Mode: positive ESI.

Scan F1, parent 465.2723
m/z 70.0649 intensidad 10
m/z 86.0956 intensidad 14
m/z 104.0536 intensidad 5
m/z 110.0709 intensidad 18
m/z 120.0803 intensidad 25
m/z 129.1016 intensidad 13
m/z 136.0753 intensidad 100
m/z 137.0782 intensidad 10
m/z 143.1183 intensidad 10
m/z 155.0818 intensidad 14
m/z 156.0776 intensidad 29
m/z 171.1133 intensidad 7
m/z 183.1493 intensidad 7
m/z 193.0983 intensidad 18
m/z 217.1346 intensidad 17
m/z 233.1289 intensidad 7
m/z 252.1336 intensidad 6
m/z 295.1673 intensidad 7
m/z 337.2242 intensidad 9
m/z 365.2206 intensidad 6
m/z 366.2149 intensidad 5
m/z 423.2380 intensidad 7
Tentative composition C23H37N4O6+. The call may need more than this one scan. Eluted at 3.4 min.
Peaks:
  70.0649 C4H8N+
  86.0956 C5H12N+
  110.0709 C5H8N3+
  136.0753 C8H10NO+
  183.1493 C10H19N2O+
  252.1336 C12H18N3O3+
  295.1673 C20H23O2+
  337.2242 C22H29N2O+
  366.2149 C22H28N3O2+

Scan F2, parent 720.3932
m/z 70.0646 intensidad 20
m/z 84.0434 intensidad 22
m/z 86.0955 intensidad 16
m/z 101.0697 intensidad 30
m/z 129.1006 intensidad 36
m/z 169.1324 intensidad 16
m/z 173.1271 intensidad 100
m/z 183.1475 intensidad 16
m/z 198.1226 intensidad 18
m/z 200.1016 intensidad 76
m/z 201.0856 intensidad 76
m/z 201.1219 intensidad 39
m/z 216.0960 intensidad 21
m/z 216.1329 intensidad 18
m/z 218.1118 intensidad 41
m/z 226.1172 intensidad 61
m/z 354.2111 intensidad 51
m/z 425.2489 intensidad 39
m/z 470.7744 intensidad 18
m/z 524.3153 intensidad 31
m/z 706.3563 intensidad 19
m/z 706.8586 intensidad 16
Small ions: 101.0697 C4H9N2O+, 86.0955 C5H12N+, 84.0434 C4H6NO+, 70.0646 C4H8N+. Formula: undetermined. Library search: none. Eluted at 3.4 min.

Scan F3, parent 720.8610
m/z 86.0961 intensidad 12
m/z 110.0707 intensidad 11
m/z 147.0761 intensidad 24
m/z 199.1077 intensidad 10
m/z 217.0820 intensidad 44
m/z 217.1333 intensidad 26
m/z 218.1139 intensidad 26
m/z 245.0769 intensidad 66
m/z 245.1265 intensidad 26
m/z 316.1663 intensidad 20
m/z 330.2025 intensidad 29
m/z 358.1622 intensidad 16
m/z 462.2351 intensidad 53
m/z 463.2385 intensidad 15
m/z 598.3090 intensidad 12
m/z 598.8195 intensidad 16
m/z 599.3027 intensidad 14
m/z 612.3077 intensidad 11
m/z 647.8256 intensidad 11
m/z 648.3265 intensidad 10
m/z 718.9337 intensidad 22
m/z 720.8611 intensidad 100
Small ions: 86.0961 C5H12N+. Formula: undetermined. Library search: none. Eluted at 3.2 min.

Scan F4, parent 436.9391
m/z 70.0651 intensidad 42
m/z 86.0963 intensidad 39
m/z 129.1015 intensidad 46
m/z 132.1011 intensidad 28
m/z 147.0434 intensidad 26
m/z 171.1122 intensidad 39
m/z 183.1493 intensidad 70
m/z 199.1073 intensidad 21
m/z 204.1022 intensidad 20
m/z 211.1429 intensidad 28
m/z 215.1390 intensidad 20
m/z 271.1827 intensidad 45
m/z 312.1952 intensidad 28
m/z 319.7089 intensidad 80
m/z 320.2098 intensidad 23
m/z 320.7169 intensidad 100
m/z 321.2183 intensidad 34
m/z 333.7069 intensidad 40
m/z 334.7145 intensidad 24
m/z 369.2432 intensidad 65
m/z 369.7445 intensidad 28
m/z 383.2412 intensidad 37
Small ions: 86.0963 C5H12N+, 70.0651 C4H8N+. Formula: undetermined. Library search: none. Eluted at 3.2 min.

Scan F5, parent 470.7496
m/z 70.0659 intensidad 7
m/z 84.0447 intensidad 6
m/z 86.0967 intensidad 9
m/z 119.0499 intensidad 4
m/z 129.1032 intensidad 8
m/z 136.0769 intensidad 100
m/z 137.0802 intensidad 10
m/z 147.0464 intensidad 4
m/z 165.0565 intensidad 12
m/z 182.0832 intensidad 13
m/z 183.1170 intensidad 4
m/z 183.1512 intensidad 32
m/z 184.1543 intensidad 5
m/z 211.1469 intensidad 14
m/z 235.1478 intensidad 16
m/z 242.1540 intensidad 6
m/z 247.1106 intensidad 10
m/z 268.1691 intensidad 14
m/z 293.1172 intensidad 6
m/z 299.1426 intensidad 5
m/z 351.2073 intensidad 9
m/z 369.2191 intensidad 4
Small ions: 86.0967 C5H12N+, 84.0447 C4H6NO+, 70.0659 C4H8N+. Formula: undetermined. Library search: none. Eluted at 3.3 min.

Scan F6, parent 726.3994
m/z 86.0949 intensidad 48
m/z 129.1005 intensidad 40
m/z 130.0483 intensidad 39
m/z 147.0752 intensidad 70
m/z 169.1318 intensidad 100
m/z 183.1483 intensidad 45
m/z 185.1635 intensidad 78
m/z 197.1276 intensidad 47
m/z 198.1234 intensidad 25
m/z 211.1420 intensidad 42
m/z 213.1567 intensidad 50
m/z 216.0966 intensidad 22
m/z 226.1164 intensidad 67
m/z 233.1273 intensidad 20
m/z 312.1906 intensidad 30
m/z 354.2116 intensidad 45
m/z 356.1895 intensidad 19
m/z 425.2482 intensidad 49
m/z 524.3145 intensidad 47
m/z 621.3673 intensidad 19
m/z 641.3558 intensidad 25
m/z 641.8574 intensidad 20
Small ions: 147.0752 C5H11N2O3+, 86.0949 C5H12N+. Formula: undetermined. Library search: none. Eluted at 3.4 min.

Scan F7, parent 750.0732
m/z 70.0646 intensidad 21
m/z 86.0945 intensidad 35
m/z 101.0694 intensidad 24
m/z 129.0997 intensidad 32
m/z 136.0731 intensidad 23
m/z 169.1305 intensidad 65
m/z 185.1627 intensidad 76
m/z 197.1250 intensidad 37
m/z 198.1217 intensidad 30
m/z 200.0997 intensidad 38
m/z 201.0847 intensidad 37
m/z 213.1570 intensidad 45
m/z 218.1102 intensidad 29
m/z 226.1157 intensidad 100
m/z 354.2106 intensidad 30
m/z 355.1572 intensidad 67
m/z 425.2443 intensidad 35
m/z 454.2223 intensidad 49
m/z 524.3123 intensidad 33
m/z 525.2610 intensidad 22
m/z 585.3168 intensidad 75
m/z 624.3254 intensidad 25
Small ions: 101.0694 C4H9N2O+, 70.0646 C4H8N+. Formula: undetermined. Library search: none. Eluted at 3.5 min.

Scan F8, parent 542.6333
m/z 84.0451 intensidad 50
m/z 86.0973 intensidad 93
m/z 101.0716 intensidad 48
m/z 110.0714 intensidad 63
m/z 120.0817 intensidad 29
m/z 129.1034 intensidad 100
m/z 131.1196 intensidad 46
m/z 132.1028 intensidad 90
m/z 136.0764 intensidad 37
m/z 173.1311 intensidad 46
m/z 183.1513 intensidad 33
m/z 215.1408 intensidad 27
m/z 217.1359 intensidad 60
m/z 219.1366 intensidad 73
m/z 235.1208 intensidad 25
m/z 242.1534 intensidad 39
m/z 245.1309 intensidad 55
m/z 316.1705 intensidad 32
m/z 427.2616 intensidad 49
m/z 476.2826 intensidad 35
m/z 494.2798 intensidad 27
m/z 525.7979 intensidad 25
Small ions: 173.1311 C13H17+, 84.0451 C4H6NO+. Formula: undetermined. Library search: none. Eluted at 3.2 min.

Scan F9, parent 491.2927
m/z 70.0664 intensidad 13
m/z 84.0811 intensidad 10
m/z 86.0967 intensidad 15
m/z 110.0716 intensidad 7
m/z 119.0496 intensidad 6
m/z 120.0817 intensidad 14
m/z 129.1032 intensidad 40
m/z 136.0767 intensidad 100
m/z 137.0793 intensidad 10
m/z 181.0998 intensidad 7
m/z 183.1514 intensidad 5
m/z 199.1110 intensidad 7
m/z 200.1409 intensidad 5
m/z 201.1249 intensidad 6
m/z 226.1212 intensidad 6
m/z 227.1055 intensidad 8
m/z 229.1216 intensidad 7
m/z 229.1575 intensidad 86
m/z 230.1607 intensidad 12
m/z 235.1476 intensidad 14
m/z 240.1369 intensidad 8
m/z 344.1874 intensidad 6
Small ions: 86.0967 C5H12N+, 84.0811 C5H10N+. Formula: undetermined. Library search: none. Eluted at 3.2 min.

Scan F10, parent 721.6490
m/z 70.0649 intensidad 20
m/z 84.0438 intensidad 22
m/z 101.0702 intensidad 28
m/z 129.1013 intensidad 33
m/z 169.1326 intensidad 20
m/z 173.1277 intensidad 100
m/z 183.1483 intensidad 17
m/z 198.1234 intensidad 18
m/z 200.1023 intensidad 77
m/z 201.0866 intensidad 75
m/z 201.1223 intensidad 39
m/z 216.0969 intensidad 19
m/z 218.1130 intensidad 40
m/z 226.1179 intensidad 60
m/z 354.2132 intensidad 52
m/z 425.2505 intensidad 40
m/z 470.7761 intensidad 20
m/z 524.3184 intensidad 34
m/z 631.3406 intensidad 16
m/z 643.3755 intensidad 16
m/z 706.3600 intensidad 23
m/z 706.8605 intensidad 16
Small ions: 101.0702 C4H9N2O+, 84.0438 C4H6NO+, 70.0649 C4H8N+. Formula: undetermined. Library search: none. Eluted at 3.4 min.

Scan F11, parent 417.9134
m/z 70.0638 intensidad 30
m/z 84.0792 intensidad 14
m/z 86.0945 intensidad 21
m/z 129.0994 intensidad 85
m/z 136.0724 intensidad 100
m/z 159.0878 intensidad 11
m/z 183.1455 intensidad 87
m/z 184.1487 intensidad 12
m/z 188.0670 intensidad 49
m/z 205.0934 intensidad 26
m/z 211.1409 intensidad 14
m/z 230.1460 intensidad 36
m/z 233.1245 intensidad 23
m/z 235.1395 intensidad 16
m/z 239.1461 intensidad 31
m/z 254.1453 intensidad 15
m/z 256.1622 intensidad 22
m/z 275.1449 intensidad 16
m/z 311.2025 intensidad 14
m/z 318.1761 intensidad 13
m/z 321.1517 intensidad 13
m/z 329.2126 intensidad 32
Small ions: 84.0792 C5H10N+, 70.0638 C4H8N+. Formula: undetermined. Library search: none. Eluted at 3.5 min.

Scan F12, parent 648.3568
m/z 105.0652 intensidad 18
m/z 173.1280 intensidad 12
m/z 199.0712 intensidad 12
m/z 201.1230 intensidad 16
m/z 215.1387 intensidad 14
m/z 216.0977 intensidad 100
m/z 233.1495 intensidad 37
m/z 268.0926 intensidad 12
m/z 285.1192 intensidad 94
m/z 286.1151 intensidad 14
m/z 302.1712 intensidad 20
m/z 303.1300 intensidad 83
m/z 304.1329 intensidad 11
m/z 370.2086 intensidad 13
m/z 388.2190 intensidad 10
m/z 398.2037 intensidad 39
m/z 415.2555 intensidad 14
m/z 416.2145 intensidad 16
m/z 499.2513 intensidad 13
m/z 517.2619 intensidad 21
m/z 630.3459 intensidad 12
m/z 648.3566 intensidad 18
Ion C27H50N7O11+, likely [M+H]+ of C27H49N7O11; structure open. Eluted at 3.2 min.
Peaks:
  105.0652 C3H9N2O2+
  173.1280 C8H17N2O2+
  201.1230 C9H17N2O3+
  215.1387 C10H19N2O3+
  370.2086 C16H28N5O5+
  388.2190 C16H30N5O6+
  398.2037 C17H28N5O6+
  416.2145 C17H30N5O7+
  630.3459 C27H48N7O10+
  648.3566 C27H50N7O11+ precursor

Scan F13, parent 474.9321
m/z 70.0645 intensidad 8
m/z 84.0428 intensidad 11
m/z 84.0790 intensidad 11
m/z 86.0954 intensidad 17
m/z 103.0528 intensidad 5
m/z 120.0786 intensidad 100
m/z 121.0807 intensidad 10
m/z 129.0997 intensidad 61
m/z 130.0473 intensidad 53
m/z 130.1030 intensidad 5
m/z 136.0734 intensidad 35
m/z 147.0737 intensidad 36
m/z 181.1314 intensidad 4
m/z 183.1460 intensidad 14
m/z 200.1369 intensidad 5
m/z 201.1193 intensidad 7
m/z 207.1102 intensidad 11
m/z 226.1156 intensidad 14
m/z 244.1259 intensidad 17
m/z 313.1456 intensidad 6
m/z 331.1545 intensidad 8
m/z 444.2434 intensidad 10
Small ions: 86.0954 C5H12N+, 70.0645 C4H8N+. Formula: undetermined. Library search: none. Eluted at 3.5 min.

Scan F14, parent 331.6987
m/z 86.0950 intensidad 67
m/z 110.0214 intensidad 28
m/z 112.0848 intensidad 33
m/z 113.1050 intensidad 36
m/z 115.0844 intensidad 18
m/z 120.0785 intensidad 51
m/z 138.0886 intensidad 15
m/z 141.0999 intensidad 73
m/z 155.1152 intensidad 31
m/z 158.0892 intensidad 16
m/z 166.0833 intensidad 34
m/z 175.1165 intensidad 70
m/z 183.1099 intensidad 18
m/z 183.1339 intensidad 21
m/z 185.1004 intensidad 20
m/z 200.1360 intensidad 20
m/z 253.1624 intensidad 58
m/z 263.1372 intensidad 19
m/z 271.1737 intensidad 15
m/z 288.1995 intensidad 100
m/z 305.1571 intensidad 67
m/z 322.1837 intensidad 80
Small ions: 86.0950 C5H12N+. Formula: undetermined. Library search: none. Eluted at 3.5 min.

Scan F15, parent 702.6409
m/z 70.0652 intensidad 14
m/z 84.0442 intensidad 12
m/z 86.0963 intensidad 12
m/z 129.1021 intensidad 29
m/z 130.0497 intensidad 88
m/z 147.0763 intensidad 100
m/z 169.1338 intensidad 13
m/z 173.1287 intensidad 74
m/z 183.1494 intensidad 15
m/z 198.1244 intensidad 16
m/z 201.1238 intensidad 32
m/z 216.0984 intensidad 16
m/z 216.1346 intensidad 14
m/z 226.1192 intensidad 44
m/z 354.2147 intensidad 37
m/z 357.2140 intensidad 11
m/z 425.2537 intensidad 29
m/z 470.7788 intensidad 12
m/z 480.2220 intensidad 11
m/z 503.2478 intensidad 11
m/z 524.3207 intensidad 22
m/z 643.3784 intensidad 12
Small ions: 130.0497 C5H8NO3+, 86.0963 C5H12N+, 84.0442 C4H6NO+, 70.0652 C4H8N+. Formula: undetermined. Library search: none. Eluted at 3.4 min.

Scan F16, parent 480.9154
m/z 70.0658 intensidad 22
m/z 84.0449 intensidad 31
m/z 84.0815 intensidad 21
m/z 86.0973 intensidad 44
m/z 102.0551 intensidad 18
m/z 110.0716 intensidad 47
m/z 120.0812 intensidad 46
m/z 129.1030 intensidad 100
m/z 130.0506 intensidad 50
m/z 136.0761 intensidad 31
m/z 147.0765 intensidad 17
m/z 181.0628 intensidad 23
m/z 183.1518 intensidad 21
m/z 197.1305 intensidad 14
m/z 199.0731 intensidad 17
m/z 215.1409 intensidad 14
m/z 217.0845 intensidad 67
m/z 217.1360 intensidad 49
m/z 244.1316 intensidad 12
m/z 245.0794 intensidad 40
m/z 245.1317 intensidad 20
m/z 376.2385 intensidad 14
Small ions: 102.0551 C4H8NO2+, 84.0449 C4H6NO+, 70.0658 C4H8N+. Formula: undetermined. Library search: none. Eluted at 3.2 min.

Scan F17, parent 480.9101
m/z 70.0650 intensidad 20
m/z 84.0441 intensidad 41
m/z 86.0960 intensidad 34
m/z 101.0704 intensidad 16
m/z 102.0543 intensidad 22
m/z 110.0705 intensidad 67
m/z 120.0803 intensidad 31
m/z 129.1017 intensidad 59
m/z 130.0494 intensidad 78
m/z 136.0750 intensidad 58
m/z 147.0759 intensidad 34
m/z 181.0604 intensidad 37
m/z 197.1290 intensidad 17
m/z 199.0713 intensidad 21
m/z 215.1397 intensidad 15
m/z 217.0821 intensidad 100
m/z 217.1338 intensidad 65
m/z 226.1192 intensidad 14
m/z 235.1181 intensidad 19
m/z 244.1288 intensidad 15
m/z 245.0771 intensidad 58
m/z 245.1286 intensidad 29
Small ions: 130.0494 C5H8NO3+, 102.0543 C4H8NO2+, 101.0704 C4H9N2O+, 86.0960 C5H12N+, 84.0441 C4H6NO+, 70.0650 C4H8N+. Formula: undetermined. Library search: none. Eluted at 3.2 min.

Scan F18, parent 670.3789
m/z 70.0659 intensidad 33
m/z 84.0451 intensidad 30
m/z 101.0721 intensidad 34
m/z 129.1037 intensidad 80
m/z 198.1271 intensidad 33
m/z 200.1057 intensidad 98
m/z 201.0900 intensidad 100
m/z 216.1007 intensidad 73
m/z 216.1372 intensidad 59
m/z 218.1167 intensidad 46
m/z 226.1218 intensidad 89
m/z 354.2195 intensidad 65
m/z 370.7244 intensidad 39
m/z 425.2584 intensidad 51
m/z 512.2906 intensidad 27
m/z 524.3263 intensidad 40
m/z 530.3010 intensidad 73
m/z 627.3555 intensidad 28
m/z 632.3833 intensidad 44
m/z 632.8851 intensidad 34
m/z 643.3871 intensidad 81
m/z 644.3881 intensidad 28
Small ions: 84.0451 C4H6NO+, 70.0659 C4H8N+. Formula: undetermined. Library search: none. Eluted at 3.3 min.

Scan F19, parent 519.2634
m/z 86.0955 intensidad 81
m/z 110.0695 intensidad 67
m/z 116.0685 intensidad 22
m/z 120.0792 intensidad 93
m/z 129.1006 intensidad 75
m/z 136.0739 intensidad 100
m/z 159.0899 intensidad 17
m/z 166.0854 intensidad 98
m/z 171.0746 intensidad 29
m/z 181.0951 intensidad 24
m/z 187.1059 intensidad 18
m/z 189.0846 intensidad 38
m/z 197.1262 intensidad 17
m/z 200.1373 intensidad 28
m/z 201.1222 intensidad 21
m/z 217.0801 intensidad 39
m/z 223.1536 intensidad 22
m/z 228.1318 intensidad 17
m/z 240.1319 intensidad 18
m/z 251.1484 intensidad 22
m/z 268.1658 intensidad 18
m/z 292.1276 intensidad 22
Small ions: 86.0955 C5H12N+. Formula: undetermined. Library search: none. Eluted at 3.5 min.

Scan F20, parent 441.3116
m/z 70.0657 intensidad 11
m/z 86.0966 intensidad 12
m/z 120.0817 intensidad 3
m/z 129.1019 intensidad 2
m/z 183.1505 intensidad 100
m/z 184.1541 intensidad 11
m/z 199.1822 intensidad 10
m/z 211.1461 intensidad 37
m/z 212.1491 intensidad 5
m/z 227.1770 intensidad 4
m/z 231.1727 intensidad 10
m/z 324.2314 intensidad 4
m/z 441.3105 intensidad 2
Small ions: 86.0966 C5H12N+, 70.0657 C4H8N+. Formula: undetermined. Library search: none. Eluted at 3.4 min.

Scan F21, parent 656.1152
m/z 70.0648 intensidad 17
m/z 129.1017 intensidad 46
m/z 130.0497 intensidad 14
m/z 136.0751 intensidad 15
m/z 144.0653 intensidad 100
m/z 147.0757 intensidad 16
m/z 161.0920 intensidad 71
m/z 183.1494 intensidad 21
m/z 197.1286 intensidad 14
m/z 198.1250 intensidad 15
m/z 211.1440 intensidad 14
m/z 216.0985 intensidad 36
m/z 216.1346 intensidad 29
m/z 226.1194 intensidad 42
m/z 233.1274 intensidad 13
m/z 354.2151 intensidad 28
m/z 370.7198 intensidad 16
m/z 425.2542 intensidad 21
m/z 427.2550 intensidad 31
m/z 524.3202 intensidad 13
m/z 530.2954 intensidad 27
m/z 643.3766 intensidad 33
Small ions: 144.0653 C6H10NO3+, 130.0497 C5H8NO3+, 70.0648 C4H8N+. Formula: undetermined. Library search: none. Eluted at 3.4 min.

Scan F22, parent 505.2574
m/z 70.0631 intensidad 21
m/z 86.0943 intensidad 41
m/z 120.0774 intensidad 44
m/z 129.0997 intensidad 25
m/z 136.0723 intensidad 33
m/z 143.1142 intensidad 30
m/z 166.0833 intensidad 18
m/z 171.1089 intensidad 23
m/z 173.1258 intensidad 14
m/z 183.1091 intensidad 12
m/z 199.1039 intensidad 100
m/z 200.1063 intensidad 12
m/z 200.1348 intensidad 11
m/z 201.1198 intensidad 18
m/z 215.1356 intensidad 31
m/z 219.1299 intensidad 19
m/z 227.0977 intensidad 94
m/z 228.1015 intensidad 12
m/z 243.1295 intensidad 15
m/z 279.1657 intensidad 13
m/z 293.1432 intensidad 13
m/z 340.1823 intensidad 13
Formula: undetermined. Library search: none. Eluted at 3.5 min.

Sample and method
Source: Mus musculus
Instrument: impact
Method: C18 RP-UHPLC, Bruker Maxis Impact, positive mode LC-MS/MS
Tags: GNPS, Metabolomics, mus musculus
